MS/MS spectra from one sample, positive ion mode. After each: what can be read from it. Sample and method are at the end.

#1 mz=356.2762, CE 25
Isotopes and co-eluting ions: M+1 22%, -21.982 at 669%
msms = {103.0754: (1, "C5H11O2+"), 147.1015: (1, "C7H15O3+"), 356.2762: (100, "C18H39NNaO4+ precursor")}
ID: Likely formula C18H39NO4 ([M+Na]+, ion C18H39NNaO4+). This ion alone may not settle the call. Retention 0.9 min.

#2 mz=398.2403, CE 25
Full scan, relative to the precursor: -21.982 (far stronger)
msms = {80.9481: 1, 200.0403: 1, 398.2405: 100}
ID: Tentative composition C21H33N3NaO3+. This ion alone may not settle the call. Retention 1.1 min.

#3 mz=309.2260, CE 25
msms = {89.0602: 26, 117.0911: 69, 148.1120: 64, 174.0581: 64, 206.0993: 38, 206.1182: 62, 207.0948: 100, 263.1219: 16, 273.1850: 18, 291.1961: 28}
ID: Low-mass fragments fit 117.0911 C6H13O2+, 89.0602 C4H9O2+. Commonly read as 89.0602 (polyethylene glycol unit), though other structures fit. Retention 1.0 min.

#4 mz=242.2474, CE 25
msms = {88.0760: (47, "C4H10NO+"), 106.9506: 3, 141.9585: 2, 159.9689: 2, 189.1641: 1, 197.1890: 1, 200.0702: 2, 212.2371: (2, "C14H30N+ (loss of CH2O)"), 225.1842: 1, 242.2473: (100, "C15H32NO+ precursor")}
ID: Likely formula C15H31NO ([M+H]+, ion C15H32NO+). Retention 1.2 min.

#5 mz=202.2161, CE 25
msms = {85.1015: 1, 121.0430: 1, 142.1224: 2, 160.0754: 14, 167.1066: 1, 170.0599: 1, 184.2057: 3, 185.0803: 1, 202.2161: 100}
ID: Precursor loses H2O to 184.2057. Retention 1.0 min.

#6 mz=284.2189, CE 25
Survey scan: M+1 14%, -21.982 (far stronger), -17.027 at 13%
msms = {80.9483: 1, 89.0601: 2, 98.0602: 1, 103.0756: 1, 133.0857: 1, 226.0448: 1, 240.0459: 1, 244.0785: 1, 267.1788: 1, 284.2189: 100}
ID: Composition C14H31NNaO3+; not identified further. This ion alone may not settle the call. Retention 0.9 min.

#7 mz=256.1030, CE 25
msms = {80.9482: 19, 82.9453: 8, 89.0600: (8, "C4H9O2+"), 120.0032: 100, 133.0860: (8, "C6H13O3+"), 138.0521: 3, 140.9029: 3, 198.8622: 3, 239.1485: 13, 256.1045: (53, "C9H14N5O4+ precursor")}
ID: Tentative composition C9H14N5O4+. This ion alone may not settle the call. Retention 0.8 min.

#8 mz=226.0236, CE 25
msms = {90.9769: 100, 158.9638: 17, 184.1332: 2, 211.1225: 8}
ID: Likely inorganic or metal-containing ion. The spectrum may be mixed. Retention 0.9 min.

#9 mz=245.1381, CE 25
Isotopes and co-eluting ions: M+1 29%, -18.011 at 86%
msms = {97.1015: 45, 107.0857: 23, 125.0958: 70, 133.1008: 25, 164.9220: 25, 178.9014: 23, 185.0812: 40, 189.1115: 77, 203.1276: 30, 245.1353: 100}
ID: Precursor loses C2H2O to 203.1276. Low-mass fragments fit 125.0958 C8H13O+, 107.0857 C8H11+, 97.1015 C7H13+. Retention 0.7 min.

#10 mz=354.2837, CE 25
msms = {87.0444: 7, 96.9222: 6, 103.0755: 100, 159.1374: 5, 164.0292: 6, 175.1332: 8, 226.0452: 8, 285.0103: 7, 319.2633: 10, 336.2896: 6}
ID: Low-mass fragments fit 103.0755 C5H11O2+, 87.0444 C4H7O2+. Retention 1.0 min.

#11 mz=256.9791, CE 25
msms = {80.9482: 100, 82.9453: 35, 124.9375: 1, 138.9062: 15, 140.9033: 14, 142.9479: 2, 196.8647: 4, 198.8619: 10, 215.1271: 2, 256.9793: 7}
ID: Likely inorganic or metal-containing ion. The spectrum may be mixed. Retention 0.8 min.

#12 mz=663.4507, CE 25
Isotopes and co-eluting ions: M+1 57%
msms = {164.0297: 4, 176.0659: 10, 210.0498: 5, 226.0450: 4, 249.0606: 12, 439.2028: (19, "C26H32O4P+"), 495.2649: (100, "C30H40O4P+"), 551.3273: (73, "C34H48O4P+"), 607.3898: (44, "C38H56O4P+ (loss of C4H8)"), 663.4545: (13, "C42H64O4P+ precursor")}
ID: Likely Tris(2,4-di-tert-butylphenyl)phosphate, CC(C)(C)c1ccc(OP(=O)(Oc2ccc(C(C)(C)C)cc2C(C)(C)C)Oc2ccc(C(C)(C)C)cc2C(C)(C)C)c(C(C)(C)C)c1 or a close isomer (C42H63O4P, [M+H]+). Likely class: Organic phosphoric acids and derivatives. Retention 0.8 min.
Structure candidates for C42H63O4P [M+H]+, most likely first: Tris(2,4-di-tert-butylphenyl)phosphate, CC(C)(C)c1ccc(OP(=O)(Oc2ccc(C(C)(C)C)cc2C(C)(C)C)Oc2ccc(C(C)(C)C)cc2C(C)(C)C)c(C(C)(C)C)c1 0.39 | tris(3,5-ditert-butylphenyl) phosphate, CC(C)(C)c1cc(OP(=O)(Oc2cc(C(C)(C)C)cc(C(C)(C)C)c2)Oc2cc(C(C)(C)C)cc(C(C)(C)C)c2)cc(C(C)(C)C)c1 0.04 | something else 0.57

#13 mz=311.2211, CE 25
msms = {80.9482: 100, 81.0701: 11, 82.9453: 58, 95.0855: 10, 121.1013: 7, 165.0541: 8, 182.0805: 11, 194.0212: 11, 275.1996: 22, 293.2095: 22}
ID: Tentative composition C18H31O4+. Much of the strong signal is not assigned to this ion. The spectrum may be mixed. Retention 0.8 min.

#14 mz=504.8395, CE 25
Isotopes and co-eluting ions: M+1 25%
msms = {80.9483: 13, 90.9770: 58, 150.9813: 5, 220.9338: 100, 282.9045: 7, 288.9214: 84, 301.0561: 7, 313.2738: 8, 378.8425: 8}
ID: Likely inorganic or metal-containing ion. Retention 0.7 min.

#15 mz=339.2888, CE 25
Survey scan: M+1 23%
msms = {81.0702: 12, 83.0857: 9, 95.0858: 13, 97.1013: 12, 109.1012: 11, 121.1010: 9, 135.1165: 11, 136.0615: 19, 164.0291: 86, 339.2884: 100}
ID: Composition C21H39O3+; not identified further. Retention 0.8 min.

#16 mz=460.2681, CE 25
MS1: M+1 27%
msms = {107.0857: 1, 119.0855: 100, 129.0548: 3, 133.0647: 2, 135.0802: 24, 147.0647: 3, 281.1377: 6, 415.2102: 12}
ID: Low-mass fragments fit 135.0802 C9H11O+, 119.0855 C9H11+. Retention 1.0 min.

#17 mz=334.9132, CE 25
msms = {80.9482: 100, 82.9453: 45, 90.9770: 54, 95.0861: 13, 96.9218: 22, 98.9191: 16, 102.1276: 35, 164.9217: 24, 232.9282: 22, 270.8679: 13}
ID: Likely inorganic or metal-containing ion. Retention 0.8 min.

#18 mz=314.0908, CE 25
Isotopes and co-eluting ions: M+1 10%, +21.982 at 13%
msms = {80.9483: 32, 82.9453: 9, 97.0287: (48, "C5H5O2+"), 136.0616: 100, 143.0161: (5, "C6H7O2S+"), 179.0373: (7, "C6H11O4S+"), 198.8617: 7, 279.2312: 6, 296.0803: 14, 314.0909: (39, "C11H16N5O4S+ precursor")}
ID: [M+H]+ of C11H15N5O4S; best candidate, uncertain: 5'-Deoxy-5'-(methylsulfinyl)adenosine, C[S+]([O-])CC1OC(n2cnc3c(N)ncnc32)C(O)C1O. Likely class: 5'-deoxyribonucleosides. Retention 0.8 min.
Structure candidates for C11H15N5O4S [M+H]+, most likely first: 5'-Deoxy-5'-(methylsulfinyl)adenosine, C[S+]([O-])CC1OC(n2cnc3c(N)ncnc32)C(O)C1O 0.69 | something else 0.31

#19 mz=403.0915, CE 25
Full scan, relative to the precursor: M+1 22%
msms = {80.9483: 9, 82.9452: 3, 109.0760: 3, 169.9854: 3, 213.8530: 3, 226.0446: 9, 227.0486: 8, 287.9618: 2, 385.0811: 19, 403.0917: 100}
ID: Precursor loses H2O to 385.0811. Low-mass fragments fit 109.0760 C6H9N2+. Retention 0.8 min.

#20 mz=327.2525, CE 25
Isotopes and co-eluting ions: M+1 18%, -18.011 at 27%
msms = {80.9482: 47, 81.0701: (19, "C6H9+"), 83.0857: (18, "C6H11+"), 89.0600: 25, 95.0857: (32, "C7H11+"), 97.1012: (19, "C7H13+"), 109.1014: (29, "C8H13+"), 217.1942: 18, 271.2260: 29, 327.2531: (100, "C19H35O4+ precursor")}
ID: Composition C19H35O4+; not identified further. Retention 0.8 min.

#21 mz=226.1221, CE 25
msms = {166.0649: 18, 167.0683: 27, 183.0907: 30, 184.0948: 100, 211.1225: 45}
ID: Tentative composition C15H16NO+. This ion alone may not settle the call. Retention 1.1 min.

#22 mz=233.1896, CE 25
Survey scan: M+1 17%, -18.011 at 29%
msms = {95.0859: (11, "C7H11+"), 96.9220: 11, 100.0759: 10, 121.1013: (16, "C9H13+"), 135.1165: (11, "C10H15+ (loss of C6H10O)"), 159.1165: (11, "C12H15+ (loss of C4H10O)"), 164.9177: 32, 164.9324: 9, 215.1785: 27, 233.1898: (100, "C16H25O+ precursor")}
ID: Composition C16H25O+; not identified further. Retention 0.7 min.

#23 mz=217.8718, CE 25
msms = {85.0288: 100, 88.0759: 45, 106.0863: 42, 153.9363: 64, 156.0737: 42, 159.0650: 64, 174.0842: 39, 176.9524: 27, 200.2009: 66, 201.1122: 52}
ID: Unknown. The spectrum may be mixed. Retention 1.2 min.

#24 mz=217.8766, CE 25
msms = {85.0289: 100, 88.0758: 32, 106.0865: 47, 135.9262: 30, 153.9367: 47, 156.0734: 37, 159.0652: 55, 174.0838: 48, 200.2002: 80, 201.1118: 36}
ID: No confident match or formula. Retention 1.1 min.

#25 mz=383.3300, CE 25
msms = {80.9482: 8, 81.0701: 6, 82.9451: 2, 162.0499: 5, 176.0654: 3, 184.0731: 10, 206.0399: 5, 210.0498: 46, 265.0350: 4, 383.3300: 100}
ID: Tentative composition C27H43O+. This spectrum alone may not be enough to confirm it. Retention 0.8 min.

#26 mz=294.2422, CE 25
msms = {90.9770: 19, 96.9220: 31, 99.0807: (25, "C6H11O+"), 161.1321: (18, "C12H17+"), 170.1171: (19, "C9H16NO2+"), 179.1429: (21, "C12H19O+"), 196.1697: (17, "C12H22NO+ (loss of C6H10O)"), 259.2054: (26, "C18H27O+ (loss of H2O + NH3)"), 277.2156: (100, "C18H29O2+ (loss of NH3)"), 294.2413: (76, "C18H32NO2+ precursor")}
ID: Composition C18H32NO2+; not identified further. This scan alone may not settle the call. Retention 1.2 min.

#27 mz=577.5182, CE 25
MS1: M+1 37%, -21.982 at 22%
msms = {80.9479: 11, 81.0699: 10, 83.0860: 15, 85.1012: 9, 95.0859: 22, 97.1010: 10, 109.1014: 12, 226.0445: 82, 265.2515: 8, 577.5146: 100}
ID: Low-mass fragments fit 109.1014 C8H13+, 97.1010 C7H13+, 95.0859 C7H11+, 85.1012 C6H13+, 83.0860 C6H11+, 81.0699 C6H9+. Retention 0.8 min.

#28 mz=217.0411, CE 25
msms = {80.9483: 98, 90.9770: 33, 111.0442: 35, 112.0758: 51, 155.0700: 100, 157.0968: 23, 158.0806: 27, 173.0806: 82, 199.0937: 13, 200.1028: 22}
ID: Low-mass fragments fit 155.0700 C8H11O3+. The spectrum may be mixed. Retention 0.8 min.

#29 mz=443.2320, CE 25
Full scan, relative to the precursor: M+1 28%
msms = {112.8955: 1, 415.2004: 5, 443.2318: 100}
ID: Tentative composition C28H31N2O3+. This scan alone may not settle the call. Retention 0.9 min.

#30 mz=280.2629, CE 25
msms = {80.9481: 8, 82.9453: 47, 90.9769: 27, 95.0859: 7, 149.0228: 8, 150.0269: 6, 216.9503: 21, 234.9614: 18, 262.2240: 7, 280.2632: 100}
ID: Tentative composition C18H34NO+. This spectrum alone may not be enough to confirm it. The spectrum may be mixed. Retention 0.7 min.

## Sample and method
Species: Homo sapiens
MS platform: ABI Sciex 6600 TripleTOF
Material: Cultured cells
Genotype: circLARP2 knockout
Strain: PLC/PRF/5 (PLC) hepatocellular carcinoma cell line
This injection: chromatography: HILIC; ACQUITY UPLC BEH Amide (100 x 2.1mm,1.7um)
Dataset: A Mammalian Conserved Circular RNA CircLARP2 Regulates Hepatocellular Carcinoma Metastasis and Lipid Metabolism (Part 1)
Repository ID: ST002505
